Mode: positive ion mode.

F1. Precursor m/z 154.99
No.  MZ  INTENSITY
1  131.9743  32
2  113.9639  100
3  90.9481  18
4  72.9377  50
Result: Reads as inorganic or metal-containing ion. Retention 222 s.

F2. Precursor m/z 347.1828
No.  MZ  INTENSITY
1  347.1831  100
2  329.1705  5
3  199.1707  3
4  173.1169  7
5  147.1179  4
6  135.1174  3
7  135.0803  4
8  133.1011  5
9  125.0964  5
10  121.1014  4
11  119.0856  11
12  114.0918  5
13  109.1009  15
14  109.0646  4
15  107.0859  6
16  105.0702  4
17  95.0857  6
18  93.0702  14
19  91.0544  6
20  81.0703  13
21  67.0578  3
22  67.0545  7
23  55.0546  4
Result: Fragments with one fitting formula: 135.0803 C9H11O+, 125.0964 C8H13O+, 119.0856 C9H11+, 114.0918 C6H12NO+, 109.1009 C8H13+, 109.0646 C7H9O+, 107.0859 C8H11+, 105.0702 C8H9+, 95.0857 C7H11+, 93.0702 C7H9+, 91.0544 C7H7+, 81.0703 C6H9+, 67.0545 C5H7+, 55.0546 C4H7+. Often a marker: 91.0544 (benzyl or tropylium); isomers are possible. Retention 215 s.

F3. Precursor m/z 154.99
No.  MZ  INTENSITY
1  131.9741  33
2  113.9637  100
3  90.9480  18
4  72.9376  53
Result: Reads as inorganic or metal-containing ion. Retention 212 s.

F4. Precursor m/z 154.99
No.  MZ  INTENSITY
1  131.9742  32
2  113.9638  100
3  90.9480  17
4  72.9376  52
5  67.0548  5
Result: Reads as inorganic or metal-containing ion. Retention 215 s.

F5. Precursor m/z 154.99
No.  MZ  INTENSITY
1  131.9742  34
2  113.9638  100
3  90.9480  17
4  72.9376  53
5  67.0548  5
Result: Reads as inorganic or metal-containing ion. Retention 219 s.

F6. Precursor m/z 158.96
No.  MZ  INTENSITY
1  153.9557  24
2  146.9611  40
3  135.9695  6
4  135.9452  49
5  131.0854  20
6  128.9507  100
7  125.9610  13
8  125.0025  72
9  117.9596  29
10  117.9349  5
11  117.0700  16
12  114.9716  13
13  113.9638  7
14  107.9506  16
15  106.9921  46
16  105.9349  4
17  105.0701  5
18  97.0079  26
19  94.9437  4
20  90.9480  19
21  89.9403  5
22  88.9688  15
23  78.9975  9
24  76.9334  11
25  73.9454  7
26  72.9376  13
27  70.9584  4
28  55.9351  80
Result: Reads as inorganic or metal-containing ion. Retention 217 s.

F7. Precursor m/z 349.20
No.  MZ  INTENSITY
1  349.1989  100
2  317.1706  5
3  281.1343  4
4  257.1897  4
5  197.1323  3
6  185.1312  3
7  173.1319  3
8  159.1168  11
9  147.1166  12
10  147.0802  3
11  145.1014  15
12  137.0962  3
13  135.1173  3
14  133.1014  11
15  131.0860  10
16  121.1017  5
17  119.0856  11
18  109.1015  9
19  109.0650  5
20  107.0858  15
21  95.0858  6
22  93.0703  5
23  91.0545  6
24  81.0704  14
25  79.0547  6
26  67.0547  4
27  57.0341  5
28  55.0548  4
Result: Fragments with one fitting formula: 159.1168 C12H15+, 147.1166 C11H15+, 147.0802 C10H11O+, 137.0962 C9H13O+, 131.0860 C10H11+, 119.0856 C9H11+, 109.1015 C8H13+, 109.0650 C7H9O+, 107.0858 C8H11+, 95.0858 C7H11+, 93.0703 C7H9+, 91.0545 C7H7+, 81.0704 C6H9+, 79.0547 C6H7+, 67.0547 C5H7+, 57.0341 C3H5O+, 55.0548 C4H7+. Often a marker: 91.0545 (benzyl or tropylium); isomers are possible. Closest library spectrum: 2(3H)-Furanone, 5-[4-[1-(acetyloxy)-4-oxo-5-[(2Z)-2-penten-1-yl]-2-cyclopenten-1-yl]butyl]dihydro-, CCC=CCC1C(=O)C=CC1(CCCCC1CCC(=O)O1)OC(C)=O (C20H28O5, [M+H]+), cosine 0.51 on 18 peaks; too weak to name it. Retention 221 s.

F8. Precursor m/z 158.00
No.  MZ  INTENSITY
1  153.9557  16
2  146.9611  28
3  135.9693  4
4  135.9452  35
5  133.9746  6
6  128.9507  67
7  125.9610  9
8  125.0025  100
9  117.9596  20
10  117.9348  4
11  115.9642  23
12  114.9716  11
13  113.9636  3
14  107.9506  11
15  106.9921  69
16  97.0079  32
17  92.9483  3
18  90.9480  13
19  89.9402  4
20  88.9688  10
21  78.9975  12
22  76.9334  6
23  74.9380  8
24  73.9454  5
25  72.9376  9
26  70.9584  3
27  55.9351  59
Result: Reads as inorganic or metal-containing ion. Retention 220 s.

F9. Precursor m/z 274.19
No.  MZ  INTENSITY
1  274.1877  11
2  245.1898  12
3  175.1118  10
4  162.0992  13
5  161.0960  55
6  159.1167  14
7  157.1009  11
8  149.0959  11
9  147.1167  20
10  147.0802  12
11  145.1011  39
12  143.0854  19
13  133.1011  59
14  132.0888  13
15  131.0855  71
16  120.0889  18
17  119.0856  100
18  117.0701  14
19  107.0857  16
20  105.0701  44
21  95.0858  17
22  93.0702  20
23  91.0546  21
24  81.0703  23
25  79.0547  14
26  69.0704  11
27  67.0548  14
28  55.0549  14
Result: Fragments with one fitting formula: 161.0960 C11H13O+, 159.1167 C12H15+, 157.1009 C12H13+, 149.0959 C10H13O+, 147.1167 C11H15+, 147.0802 C10H11O+, 143.0854 C11H11+, 131.0855 C10H11+, 119.0856 C9H11+, 117.0701 C9H9+, 107.0857 C8H11+, 105.0701 C8H9+, 95.0858 C7H11+, 93.0702 C7H9+, 91.0546 C7H7+, 81.0703 C6H9+, 79.0547 C6H7+, 69.0704 C5H9+, 67.0548 C5H7+. Often a marker: 91.0546 (benzyl or tropylium); isomers are possible. Retention 220 s.

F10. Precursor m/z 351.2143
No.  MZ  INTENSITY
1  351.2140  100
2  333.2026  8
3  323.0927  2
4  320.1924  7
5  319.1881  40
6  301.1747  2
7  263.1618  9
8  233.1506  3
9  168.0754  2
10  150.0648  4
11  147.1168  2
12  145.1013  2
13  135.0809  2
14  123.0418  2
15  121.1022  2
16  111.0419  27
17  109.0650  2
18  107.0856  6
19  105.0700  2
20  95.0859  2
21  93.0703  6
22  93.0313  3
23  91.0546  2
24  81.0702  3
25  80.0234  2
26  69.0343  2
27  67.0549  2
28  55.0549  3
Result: Fragments with one fitting formula: 147.1168 C11H15+, 135.0809 C9H11O+, 107.0856 C8H11+, 95.0859 C7H11+, 93.0703 C7H9+, 81.0702 C6H9+. Retention 222 s.

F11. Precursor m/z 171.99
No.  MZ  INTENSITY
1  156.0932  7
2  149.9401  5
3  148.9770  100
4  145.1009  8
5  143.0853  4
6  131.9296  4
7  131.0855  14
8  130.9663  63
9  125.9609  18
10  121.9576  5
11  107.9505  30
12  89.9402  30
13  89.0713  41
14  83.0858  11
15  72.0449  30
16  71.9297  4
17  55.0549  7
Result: Reads as inorganic or metal-containing ion. Retention 213 s.

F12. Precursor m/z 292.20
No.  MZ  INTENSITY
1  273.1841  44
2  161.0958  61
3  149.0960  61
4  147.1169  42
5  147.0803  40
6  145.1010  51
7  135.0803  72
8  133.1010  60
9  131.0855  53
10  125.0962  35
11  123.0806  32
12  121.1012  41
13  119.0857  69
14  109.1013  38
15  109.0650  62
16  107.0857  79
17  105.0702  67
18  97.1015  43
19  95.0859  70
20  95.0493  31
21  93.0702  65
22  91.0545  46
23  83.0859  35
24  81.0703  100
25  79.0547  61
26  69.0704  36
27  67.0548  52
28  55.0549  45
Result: Fragments with one fitting formula: 161.0958 C11H13O+, 149.0960 C10H13O+, 147.0803 C10H11O+, 135.0803 C9H11O+, 131.0855 C10H11+, 125.0962 C8H13O+, 123.0806 C8H11O+, 109.1013 C8H13+, 109.0650 C7H9O+, 107.0857 C8H11+, 97.1015 C7H13+, 95.0859 C7H11+, 95.0493 C6H7O+, 93.0702 C7H9+, 91.0545 C7H7+, 83.0859 C6H11+, 81.0703 C6H9+, 79.0547 C6H7+, 69.0704 C5H9+, 67.0548 C5H7+. Often a marker: 91.0545 (benzyl or tropylium); isomers are possible. Retention 220 s.

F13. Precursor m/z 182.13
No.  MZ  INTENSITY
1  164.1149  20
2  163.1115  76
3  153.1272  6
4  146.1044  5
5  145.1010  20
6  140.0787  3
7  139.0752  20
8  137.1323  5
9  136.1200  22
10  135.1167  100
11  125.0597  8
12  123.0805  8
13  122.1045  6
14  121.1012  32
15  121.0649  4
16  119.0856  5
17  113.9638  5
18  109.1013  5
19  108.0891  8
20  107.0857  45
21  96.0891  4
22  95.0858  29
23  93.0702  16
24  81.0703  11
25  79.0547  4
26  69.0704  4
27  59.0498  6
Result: Fragments with one fitting formula: 153.1272 C10H17O+, 125.0597 C7H9O2+, 123.0805 C8H11O+, 107.0857 C8H11+, 95.0858 C7H11+, 93.0702 C7H9+, 81.0703 C6H9+, 59.0498 C3H7O+. Retention 222 s.

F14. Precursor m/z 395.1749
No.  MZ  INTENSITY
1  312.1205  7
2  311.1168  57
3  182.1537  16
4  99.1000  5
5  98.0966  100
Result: Fragments with one fitting formula: 98.0966 C6H12N+. Retention 213 s.

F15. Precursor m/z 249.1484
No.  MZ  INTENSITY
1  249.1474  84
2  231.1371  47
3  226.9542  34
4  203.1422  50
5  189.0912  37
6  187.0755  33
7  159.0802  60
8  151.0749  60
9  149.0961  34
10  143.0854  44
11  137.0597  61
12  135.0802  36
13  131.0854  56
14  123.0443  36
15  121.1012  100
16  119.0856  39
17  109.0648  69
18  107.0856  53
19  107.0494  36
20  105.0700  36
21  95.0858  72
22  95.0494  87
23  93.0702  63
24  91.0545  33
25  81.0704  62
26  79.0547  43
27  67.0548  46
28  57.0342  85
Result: Fragments with one fitting formula: 159.0802 C11H11O+, 149.0961 C10H13O+, 143.0854 C11H11+, 135.0802 C9H11O+, 131.0854 C10H11+, 123.0443 C7H7O2+, 119.0856 C9H11+, 109.0648 C7H9O+, 107.0856 C8H11+, 107.0494 C7H7O+, 105.0700 C8H9+, 95.0858 C7H11+, 95.0494 C6H7O+, 93.0702 C7H9+, 91.0545 C7H7+, 81.0704 C6H9+, 79.0547 C6H7+, 67.0548 C5H7+. Often a marker: 91.0545 (benzyl or tropylium); isomers are possible. Retention 218 s.

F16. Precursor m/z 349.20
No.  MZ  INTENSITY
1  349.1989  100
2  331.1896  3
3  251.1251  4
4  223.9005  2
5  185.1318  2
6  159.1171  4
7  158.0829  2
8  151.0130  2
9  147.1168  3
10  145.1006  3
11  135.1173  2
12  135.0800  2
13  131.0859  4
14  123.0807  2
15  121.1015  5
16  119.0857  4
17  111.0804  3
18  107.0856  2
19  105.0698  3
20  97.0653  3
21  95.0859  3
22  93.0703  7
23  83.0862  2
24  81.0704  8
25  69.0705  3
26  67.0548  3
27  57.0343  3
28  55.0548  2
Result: Fragments with one fitting formula: 159.1171 C12H15+, 147.1168 C11H15+, 131.0859 C10H11+, 123.0807 C8H11O+, 119.0857 C9H11+, 111.0804 C7H11O+, 107.0856 C8H11+, 105.0698 C8H9+, 97.0653 C6H9O+, 95.0859 C7H11+, 93.0703 C7H9+, 83.0862 C6H11+, 81.0704 C6H9+, 69.0705 C5H9+, 67.0548 C5H7+, 55.0548 C4H7+. Retention 214 s.

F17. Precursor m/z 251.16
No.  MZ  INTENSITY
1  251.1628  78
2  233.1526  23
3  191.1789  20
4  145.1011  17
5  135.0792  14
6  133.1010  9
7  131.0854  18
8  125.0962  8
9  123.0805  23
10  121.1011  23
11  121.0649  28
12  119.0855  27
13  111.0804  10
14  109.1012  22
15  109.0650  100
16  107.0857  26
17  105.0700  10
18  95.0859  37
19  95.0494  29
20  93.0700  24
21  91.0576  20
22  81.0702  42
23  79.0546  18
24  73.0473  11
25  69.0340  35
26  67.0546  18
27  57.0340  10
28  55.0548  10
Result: Fragments with one fitting formula: 125.0962 C8H13O+, 111.0804 C7H11O+, 109.1012 C8H13+, 81.0702 C6H9+, 67.0546 C5H7+, 57.0340 C3H5O+, 55.0548 C4H7+. Retention 212 s.

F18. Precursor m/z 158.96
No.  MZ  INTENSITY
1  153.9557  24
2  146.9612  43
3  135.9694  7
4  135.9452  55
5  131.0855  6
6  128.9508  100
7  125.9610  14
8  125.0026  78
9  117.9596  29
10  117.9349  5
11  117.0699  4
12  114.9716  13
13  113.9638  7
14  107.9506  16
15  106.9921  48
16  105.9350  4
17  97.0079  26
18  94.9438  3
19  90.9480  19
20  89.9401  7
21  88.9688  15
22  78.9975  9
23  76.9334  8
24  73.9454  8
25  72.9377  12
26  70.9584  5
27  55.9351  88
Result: Reads as inorganic or metal-containing ion. Retention 220 s.

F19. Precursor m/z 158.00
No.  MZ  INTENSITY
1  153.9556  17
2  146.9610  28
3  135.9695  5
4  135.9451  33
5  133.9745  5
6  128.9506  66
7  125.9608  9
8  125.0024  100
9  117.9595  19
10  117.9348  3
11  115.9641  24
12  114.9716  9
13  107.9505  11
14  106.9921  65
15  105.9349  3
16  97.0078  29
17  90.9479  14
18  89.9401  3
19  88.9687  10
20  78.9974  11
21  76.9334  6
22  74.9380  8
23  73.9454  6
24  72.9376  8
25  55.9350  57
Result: Reads as inorganic or metal-containing ion. Retention 212 s.

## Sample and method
Source: Euphorbiaceae
Instrument: Q-Exactive Plus
Study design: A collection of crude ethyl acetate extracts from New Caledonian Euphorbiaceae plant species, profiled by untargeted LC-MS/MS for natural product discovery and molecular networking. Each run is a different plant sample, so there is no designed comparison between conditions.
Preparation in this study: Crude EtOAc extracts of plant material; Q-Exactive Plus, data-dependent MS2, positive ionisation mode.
Method: Q-Exactive Plus, ddMS2, positive mode
Setting: New Caledonia
Extract: ethyl acetate
Material: plant crude extract
Project: New Caledonian Euphorbiaceae part1
